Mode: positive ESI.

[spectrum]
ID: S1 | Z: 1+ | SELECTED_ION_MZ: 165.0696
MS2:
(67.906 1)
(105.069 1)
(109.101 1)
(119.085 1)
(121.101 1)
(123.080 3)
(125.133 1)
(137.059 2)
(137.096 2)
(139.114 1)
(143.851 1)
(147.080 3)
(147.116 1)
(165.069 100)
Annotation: Unassigned. Retention 0.8 min.

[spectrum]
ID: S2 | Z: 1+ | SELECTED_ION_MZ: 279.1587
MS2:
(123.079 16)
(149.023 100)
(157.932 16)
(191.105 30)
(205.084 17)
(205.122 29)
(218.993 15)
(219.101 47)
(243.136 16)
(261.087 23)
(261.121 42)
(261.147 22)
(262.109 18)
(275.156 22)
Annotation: Likely formula C16H22O4 ([M+H]+, ion C16H23O4+). Likely class: Benzene and substituted derivatives. Retention 0.8 min.
Ranked candidates for C16H22O4 [M+H]+: 34% Dibutyl phthalate, CCCCOC(=O)c1ccccc1C(=O)OCCCC; 4% Octyl hydrogen phthalate, CCCCCCCCOC(=O)c1ccccc1C(=O)O; 3% Butyl isobutyl phthalate, CCCCOC(=O)c1ccccc1C(=O)OCC(C)C; 3% Diisobutyl phthalate, CC(C)COC(=O)c1ccccc1C(=O)OCC(C)C; 56% other

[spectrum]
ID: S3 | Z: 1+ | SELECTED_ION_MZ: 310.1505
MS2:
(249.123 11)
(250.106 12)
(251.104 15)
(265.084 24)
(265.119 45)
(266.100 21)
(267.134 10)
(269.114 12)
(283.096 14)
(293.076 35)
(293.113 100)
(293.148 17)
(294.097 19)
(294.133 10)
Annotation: Not annotated. Retention 0.9 min.

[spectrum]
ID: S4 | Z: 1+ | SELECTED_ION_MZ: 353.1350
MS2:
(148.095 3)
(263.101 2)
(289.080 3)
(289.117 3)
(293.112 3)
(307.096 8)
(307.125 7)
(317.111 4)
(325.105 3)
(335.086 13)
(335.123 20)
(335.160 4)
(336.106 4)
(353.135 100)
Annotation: Precursor loses H2O to 335.123, C2H4O2 to 293.112. Retention 0.9 min.

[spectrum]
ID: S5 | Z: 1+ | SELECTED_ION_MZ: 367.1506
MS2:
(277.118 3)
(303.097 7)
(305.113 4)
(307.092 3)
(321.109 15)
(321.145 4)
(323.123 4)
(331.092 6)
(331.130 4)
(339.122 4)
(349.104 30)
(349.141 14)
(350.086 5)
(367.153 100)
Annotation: Precursor loses 2 H2O to 331.130, CH2O2 to 321.145, C2H6O to 321.109. Retention 0.9 min.

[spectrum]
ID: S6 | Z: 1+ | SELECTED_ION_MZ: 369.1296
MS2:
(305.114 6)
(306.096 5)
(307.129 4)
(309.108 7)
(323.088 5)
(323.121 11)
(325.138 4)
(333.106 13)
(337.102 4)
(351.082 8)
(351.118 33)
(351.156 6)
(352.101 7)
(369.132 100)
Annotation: Precursor loses H2O to 351.118, C2H6O to 323.088, C2H4O2 to 309.108, CH2O2 + H2O to 305.114. Retention 0.9 min.

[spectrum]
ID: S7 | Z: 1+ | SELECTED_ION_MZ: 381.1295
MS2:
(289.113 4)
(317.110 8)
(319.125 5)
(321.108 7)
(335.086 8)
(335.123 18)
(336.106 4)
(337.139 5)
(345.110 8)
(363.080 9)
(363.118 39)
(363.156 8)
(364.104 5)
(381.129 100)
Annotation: Likely metal adduct ion. Retention 0.9 min.

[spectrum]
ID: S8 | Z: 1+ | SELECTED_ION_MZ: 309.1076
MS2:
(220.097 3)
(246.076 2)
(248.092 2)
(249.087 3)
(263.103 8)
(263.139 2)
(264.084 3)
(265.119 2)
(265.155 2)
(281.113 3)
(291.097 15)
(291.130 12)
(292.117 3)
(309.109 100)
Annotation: Precursor loses H2O to 291.097. Retention 0.9 min.

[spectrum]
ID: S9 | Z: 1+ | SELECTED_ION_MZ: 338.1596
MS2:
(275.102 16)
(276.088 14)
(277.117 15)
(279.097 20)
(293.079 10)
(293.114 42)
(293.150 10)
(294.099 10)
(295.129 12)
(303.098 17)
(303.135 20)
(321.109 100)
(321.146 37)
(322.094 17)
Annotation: Likely metal adduct ion. Retention 1.0 min.

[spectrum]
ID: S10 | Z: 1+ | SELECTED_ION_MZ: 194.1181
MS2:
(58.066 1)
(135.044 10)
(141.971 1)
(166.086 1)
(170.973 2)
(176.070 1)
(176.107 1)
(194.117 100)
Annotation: Precursor loses C3H9N to 135.044. Small ions: 166.086 C9H12NO2+. Retention 1.0 min.

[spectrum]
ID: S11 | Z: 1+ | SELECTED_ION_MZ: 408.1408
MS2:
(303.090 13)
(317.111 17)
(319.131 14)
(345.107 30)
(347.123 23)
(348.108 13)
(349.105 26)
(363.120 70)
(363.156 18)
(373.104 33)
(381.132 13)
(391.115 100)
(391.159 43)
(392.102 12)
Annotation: Precursor loses H2O + NH3 to 373.104, CH3NO to 363.120. Retention 1.0 min.

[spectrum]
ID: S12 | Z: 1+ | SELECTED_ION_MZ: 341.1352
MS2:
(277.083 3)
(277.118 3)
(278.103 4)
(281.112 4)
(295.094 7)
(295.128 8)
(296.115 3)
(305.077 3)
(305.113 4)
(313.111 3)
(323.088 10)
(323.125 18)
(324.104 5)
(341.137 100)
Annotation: Precursor loses H2O to 323.125, 2 H2O to 305.113, CH2O2 to 295.128, CH2O2 + H2O to 277.118. Retention 1.0 min.

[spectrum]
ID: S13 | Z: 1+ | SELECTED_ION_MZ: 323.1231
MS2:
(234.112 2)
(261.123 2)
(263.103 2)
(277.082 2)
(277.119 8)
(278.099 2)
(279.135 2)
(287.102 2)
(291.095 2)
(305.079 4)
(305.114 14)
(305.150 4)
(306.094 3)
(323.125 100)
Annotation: Precursor loses CH4O to 291.095, 2 H2O to 287.102. Retention 1.0 min.

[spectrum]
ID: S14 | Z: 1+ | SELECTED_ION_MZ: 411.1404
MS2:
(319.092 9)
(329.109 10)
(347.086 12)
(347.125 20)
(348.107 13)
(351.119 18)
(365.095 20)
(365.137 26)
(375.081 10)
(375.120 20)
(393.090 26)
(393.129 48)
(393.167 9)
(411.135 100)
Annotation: Precursor loses H2O to 393.129, C2H4O2 to 351.119, CH2O2 + H2O to 347.125. Retention 1.1 min.

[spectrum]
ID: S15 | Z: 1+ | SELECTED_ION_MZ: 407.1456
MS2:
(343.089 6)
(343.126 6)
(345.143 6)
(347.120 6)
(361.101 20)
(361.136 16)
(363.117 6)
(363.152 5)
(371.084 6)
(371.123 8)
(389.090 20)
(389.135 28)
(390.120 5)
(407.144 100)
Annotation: Tentative composition C22H24NaO6+. Retention 1.1 min.

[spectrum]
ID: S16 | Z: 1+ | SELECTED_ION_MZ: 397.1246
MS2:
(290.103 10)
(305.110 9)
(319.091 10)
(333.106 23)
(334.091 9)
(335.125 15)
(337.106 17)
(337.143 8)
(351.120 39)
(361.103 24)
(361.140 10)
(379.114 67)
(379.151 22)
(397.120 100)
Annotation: Precursor loses H2O to 379.114, 2 H2O to 361.103, CH2O2 to 351.120. Retention 1.1 min.

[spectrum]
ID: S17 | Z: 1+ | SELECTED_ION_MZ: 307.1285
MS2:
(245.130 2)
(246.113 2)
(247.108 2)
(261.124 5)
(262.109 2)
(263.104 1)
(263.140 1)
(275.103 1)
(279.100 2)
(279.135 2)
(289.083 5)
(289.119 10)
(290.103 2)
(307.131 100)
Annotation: Precursor loses CH4O to 275.103, C2H4O2 to 247.108. Retention 1.2 min.

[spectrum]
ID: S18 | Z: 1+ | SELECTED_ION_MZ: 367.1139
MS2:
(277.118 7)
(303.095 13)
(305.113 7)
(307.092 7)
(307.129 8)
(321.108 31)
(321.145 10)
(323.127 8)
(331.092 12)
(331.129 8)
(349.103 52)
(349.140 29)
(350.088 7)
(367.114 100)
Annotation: Precursor loses H2O to 349.103, 2 H2O to 331.092, CH2O2 to 321.108, C2H4O2 to 307.092. Retention 1.2 min.

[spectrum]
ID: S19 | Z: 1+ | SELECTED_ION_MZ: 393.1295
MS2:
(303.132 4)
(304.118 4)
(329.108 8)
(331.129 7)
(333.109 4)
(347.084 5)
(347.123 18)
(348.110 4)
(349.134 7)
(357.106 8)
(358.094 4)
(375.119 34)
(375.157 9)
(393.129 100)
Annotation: Precursor loses H2O to 375.119, CH2O2 to 347.123. Retention 1.2 min.

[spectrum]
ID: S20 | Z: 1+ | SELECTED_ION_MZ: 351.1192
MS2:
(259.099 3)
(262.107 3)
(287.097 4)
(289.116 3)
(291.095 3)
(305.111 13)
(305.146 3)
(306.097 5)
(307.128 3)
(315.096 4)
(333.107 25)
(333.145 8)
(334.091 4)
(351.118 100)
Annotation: Precursor loses NH3 to 334.091, H2O to 333.107, 2 H2O to 315.096, CH3NO to 306.097. Retention 1.2 min.

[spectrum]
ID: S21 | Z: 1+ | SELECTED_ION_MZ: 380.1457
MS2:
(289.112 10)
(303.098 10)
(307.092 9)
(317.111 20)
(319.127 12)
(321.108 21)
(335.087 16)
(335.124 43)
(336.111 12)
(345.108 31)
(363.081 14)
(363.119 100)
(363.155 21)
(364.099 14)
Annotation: Ranked ion formulas (unconfirmed): C20H23NNaO5+, score 0.27. Precursor loses NH3 to 363.119, H2O + NH3 to 345.108, CH3NO to 335.124, C2H7N to 335.087. Retention 1.3 min.

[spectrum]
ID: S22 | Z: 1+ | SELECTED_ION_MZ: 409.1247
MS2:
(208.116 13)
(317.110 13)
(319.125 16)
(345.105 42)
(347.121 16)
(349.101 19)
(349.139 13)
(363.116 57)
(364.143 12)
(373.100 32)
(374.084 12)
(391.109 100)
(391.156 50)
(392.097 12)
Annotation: Precursor loses NH3 to 392.097. Retention 1.3 min.

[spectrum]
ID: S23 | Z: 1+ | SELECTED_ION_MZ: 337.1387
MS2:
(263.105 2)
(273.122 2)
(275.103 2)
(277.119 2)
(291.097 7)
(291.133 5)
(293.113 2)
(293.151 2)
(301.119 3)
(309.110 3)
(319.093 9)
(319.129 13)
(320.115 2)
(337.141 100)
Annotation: Precursor loses CH2O2 to 291.133, C2H6O to 291.097, CH2O2 + H2O to 273.122. Retention 1.4 min.

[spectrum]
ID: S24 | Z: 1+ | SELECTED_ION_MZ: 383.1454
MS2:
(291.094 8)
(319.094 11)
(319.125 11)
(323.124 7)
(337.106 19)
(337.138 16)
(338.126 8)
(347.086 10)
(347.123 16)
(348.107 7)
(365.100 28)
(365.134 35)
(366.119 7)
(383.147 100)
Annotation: Precursor loses H2O to 365.134, H2O + NH3 to 348.107, 2 H2O to 347.123, C2H4O2 to 323.124. Retention 1.4 min.

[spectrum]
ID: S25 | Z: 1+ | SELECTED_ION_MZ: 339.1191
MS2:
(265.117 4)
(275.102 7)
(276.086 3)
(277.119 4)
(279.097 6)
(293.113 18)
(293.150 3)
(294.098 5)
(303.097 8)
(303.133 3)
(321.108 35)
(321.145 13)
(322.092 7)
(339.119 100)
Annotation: Precursor loses NH3 to 322.092, H2O to 321.108, 2 H2O to 303.097, CH2O2 to 293.113. Retention 1.4 min.

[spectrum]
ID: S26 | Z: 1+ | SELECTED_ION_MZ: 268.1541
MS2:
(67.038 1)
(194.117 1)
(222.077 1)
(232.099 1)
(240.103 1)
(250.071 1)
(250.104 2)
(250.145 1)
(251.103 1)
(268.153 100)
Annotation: Tentative composition C14H22NO4+. This scan alone may not settle the call. Retention 1.4 min.

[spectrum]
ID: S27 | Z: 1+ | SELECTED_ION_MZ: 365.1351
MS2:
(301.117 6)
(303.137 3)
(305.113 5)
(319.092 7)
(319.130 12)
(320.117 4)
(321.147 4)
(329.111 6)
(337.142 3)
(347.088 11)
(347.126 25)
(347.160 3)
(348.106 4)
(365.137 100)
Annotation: Precursor loses CH2O2 to 319.130, C2H6O to 319.092, C2H4O2 to 305.113, CH2O2 + H2O to 301.117. Retention 1.5 min.

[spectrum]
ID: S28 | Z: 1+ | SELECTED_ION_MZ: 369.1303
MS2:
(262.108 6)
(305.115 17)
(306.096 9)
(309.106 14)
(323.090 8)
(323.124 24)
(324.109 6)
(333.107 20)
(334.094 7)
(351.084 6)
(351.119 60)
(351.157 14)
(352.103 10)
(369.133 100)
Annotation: Precursor loses H2O to 351.119, 2 H2O to 333.107, CH2O2 to 323.124, CH2O2 + H2O to 305.115. Retention 1.5 min.

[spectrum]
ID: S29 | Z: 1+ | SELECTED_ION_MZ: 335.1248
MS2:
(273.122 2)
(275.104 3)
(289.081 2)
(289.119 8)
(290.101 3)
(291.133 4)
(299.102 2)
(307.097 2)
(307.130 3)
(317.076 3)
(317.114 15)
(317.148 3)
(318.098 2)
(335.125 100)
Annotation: Tentative composition C19H20NaO4+. May be an in-source fragment. Retention 1.5 min.

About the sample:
Source given for the study: environmental samples
MS platform: Q Exactive
Study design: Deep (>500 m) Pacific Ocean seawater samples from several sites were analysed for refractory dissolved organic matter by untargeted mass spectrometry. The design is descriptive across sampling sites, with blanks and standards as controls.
Run details: setting: California Current Ecosystem, deep water (>500 m); material: deep seawater dissolved organic matter
Project: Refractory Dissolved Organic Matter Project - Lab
